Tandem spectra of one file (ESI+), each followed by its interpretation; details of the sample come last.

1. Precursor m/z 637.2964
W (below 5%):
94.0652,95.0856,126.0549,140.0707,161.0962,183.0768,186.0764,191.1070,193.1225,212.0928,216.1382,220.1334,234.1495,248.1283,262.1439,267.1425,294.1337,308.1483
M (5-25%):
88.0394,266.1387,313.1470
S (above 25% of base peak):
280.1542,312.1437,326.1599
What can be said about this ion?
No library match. No formula scored well. By mass alone: 88.0394 C3H6NO2+. It comes off at 199 s.

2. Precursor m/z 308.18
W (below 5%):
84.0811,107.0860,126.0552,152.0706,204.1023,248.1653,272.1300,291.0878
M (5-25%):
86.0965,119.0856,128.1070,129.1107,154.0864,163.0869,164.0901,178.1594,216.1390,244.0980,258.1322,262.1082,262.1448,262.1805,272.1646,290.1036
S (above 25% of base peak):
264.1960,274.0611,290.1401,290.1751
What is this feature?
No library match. No formula scored well. By mass alone: 128.1070 C7H14NO+, 119.0856 C9H11+, 86.0965 C5H12N+. It comes off at 198 s.

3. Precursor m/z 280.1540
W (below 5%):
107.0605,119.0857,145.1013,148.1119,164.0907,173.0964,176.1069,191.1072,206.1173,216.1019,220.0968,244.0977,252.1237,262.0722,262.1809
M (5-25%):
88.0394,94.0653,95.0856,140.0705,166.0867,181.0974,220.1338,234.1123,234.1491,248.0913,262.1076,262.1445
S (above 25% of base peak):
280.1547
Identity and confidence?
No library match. No formula scored well. By mass alone: 148.1119 C10H14N+, 119.0857 C9H11+, 107.0605 C6H7N2+, 95.0856 C7H11+, 94.0653 C6H8N+, 88.0394 C3H6NO2+. It comes off at 201 s.

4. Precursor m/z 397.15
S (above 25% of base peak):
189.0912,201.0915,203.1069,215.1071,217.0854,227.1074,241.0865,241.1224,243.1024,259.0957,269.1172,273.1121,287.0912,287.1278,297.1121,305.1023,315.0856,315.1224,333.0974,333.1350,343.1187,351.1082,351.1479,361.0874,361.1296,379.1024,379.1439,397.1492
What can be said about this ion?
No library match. No formula scored well. It comes off at 206 s.

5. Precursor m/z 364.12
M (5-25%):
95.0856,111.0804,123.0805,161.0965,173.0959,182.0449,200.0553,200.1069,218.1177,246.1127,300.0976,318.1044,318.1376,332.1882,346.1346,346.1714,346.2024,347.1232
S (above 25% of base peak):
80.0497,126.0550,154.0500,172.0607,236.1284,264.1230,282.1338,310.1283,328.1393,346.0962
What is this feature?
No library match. No formula scored well. By mass alone: 154.0500 C7H8NO3+, 126.0550 C6H8NO2+, 123.0805 C8H11O+, 111.0804 C7H11O+, 95.0856 C7H11+, 80.0497 C5H6N+. It comes off at 205 s.

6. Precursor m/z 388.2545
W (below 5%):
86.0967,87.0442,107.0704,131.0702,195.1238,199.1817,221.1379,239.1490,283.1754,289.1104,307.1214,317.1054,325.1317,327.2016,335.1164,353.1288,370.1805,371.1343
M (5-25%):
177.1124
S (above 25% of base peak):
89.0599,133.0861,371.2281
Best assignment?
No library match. No formula scored well. By mass alone: 89.0599 C4H9O2+. Possible markers: 89.0599 (polyethylene glycol unit). It comes off at 208 s.

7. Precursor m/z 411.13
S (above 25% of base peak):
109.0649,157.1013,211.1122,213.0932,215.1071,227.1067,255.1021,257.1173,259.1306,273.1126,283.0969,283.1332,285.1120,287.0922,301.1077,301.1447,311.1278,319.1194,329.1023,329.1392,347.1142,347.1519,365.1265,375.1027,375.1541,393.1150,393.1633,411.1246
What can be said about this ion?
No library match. No formula scored well. By mass alone: 109.0649 C7H9O+. It comes off at 203 s.

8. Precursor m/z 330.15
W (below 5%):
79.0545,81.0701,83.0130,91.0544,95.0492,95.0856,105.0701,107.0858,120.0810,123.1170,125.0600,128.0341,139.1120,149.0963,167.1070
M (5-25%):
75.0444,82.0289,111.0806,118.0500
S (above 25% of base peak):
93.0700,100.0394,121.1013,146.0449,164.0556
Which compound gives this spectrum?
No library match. No formula scored well. By mass alone: 121.1013 C9H13+, 118.0500 C4H8NO3+, 111.0806 C7H11O+, 100.0394 C4H6NO2+, 93.0700 C7H9+, 82.0289 C4H4NO+, 75.0444 C3H7O2+. It comes off at 198 s.

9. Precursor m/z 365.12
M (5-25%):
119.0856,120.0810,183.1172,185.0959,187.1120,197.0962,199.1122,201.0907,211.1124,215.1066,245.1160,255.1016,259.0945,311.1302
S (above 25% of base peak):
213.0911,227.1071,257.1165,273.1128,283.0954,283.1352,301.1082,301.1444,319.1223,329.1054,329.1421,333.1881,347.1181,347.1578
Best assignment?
Probably not a sample metabolite as such: calcium adduct ion, CaC16H25N2O3S+. (p = 0.71). It comes off at 202 s.

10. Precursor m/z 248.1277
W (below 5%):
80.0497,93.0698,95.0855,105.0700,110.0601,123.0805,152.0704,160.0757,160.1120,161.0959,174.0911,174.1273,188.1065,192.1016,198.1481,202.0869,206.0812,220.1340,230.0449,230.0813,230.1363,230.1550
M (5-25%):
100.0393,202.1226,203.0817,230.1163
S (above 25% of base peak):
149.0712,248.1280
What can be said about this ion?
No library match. No formula scored well. By mass alone: 174.1273 C12H16N+, 160.1120 C11H14N+, 123.0805 C8H11O+, 110.0601 C6H8NO+, 105.0700 C8H9+, 100.0393 C4H6NO2+, 95.0855 C7H11+, 93.0698 C7H9+, 80.0497 C5H6N+. It comes off at 204 s.

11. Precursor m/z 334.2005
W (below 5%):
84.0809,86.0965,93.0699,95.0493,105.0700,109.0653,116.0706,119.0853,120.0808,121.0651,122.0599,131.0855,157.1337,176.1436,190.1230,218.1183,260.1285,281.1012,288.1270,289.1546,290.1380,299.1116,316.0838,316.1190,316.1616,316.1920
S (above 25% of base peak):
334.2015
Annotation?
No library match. No formula scored well. By mass alone: 157.1337 C8H17N2O+, 131.0855 C10H11+, 122.0599 C7H8NO+, 121.0651 C8H9O+, 120.0808 C8H10N+, 119.0853 C9H11+, 116.0706 C5H10NO2+, 109.0653 C7H9O+, 105.0700 C8H9+, 95.0493 C6H7O+, 93.0699 C7H9+, 86.0965 C5H12N+, 84.0809 C5H10N+. Possible markers: 120.0808 (phenylalanine immonium), 86.0965 (leucine or isoleucine immonium), 84.0809 (lysine or pipecolate immonium). It comes off at 205 s.

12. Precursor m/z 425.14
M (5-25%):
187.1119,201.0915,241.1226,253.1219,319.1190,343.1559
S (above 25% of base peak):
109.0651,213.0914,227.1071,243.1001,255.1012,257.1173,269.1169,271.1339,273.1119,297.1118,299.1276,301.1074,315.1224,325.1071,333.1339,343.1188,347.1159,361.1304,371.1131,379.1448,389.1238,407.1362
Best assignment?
Probably not a sample metabolite as such: calcium adduct ion, CaC15H31NO8S+. (p = 0.70). It comes off at 208 s.

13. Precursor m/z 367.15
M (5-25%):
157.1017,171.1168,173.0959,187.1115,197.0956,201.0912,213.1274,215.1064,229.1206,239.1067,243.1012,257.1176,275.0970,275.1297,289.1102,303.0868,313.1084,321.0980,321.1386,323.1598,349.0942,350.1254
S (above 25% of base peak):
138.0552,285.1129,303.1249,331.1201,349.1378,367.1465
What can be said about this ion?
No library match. No formula scored well. By mass alone: 171.1168 C13H15+, 138.0552 C7H8NO2+. It comes off at 208 s.

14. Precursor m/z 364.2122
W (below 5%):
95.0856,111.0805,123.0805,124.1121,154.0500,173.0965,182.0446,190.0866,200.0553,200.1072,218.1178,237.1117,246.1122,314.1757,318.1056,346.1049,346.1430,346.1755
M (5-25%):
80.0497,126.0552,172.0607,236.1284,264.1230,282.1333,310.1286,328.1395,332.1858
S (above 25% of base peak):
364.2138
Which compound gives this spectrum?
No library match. No formula scored well. By mass alone: 154.0500 C7H8NO3+, 126.0552 C6H8NO2+, 124.1121 C8H14N+, 123.0805 C8H11O+, 111.0805 C7H11O+, 95.0856 C7H11+, 80.0497 C5H6N+. It comes off at 203 s.

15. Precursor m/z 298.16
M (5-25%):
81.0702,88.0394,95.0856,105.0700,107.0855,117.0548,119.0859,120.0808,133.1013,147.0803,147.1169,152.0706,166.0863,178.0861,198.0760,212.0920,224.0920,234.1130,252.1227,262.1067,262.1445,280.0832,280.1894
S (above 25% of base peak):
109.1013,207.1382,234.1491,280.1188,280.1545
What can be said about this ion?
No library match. No formula scored well. By mass alone: 152.0706 C8H10NO2+, 147.1169 C11H15+, 120.0808 C8H10N+, 119.0859 C9H11+, 117.0548 C5H9O3+, 109.1013 C8H13+, 107.0855 C8H11+, 105.0700 C8H9+, 95.0856 C7H11+, 88.0394 C3H6NO2+, 81.0702 C6H9+. It comes off at 202 s.

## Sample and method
Source given for the study: environmental samples
Acquired on: Q Exactive
Study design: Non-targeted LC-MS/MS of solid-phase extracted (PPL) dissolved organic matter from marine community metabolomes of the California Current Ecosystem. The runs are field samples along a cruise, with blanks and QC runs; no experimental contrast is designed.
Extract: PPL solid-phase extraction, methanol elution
Material: seawater dissolved organic matter
Method: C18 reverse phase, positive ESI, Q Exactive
Latitude and longitude as deposited: 34.85 N, 121.45 W
Study: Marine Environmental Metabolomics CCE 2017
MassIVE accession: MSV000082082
